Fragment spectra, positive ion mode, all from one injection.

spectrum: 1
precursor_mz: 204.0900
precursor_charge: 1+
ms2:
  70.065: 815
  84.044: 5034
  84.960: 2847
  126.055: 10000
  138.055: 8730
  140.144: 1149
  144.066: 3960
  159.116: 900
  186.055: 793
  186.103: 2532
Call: Small ions: 138.055 C7H8NO2+, 84.044 C4H6NO+, 70.065 C4H8N+. No formula scored well. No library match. Elutes at 3.0 min.

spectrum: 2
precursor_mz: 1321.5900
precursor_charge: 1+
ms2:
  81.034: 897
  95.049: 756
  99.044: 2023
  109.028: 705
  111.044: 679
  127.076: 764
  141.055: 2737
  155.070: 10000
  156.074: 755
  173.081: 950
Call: Small ions: 155.070 C8H11O3+, 141.055 C7H9O3+, 127.076 C7H11O2+, 111.044 C6H7O2+, 109.028 C6H5O2+, 99.044 C5H7O2+, 95.049 C6H7O+, 81.034 C5H5O+. No formula scored well. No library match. Elutes at 5.2 min.

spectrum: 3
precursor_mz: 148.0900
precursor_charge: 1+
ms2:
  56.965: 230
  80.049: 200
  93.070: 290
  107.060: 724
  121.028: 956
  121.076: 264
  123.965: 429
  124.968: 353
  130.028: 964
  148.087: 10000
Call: Small ions: 93.070 C7H9+. No formula scored well. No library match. Elutes at 7.2 min.

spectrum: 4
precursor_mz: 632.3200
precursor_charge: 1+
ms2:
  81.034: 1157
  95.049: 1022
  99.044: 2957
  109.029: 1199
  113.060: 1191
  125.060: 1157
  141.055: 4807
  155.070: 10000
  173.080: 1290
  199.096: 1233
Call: Small ions: 155.070 C8H11O3+, 141.055 C7H9O3+, 125.060 C7H9O2+, 113.060 C6H9O2+, 109.029 C6H5O2+, 99.044 C5H7O2+, 95.049 C6H7O+, 81.034 C5H5O+. No formula scored well. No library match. Elutes at 5.7 min.

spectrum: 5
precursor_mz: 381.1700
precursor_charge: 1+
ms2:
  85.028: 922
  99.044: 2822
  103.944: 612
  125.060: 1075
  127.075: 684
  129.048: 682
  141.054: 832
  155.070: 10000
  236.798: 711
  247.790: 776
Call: Candidate ion formulas, none certain: C23H25O5+ (61% of fragment height). The first would be C23H24O5 as [M+H]+. Under C23H25O5+: assigned ions: 155.070 C8H11O3+, 141.054 C7H9O3+, 127.075 C7H11O2+, 125.060 C7H9O2+, 99.044 C5H7O2+, 85.028 C4H5O2+. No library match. Elutes at 6.8 min.

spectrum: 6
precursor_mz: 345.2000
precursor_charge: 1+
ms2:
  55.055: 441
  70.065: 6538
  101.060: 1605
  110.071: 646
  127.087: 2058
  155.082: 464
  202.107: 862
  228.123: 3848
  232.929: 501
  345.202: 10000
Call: Small ions: 127.087 C6H11N2O+, 110.071 C5H8N3+, 101.060 C5H9O2+, 70.065 C4H8N+, 55.055 C4H7+. No formula scored well. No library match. Elutes at 1.9 min.

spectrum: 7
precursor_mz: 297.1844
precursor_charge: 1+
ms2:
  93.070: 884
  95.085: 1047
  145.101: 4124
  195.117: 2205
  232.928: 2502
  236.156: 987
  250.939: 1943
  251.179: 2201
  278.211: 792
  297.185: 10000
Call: Precursor loses CH2O2 to 251.179. Small ions: 145.101 C11H13+, 95.085 C7H11+, 93.070 C7H9+. No formula scored well. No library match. Elutes at 4.6 min.

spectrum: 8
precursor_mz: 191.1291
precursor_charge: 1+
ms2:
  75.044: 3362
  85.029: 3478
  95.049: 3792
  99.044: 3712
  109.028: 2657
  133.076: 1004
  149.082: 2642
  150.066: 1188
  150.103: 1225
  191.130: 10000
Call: The ion is C10H15N4+. This scan alone may not settle the call. Elutes at 11.9 min.

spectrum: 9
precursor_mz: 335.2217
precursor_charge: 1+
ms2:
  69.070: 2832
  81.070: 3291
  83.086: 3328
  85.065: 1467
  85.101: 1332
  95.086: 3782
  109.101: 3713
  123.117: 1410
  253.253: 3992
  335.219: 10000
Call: Small ions: 123.117 C9H15+, 109.101 C8H13+, 95.086 C7H11+, 85.101 C6H13+, 85.065 C5H9O+, 83.086 C6H11+, 81.070 C6H9+, 69.070 C5H9+. No formula scored well. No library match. Elutes at 5.2 min.

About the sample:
Organism: Homo sapiens
MS platform: Q Exactive
Sample: material: saliva; extract: 80% methanol; time: 16:00 h
Study: SEED - Saliva Dataset
Tags: saliva, human, SEED
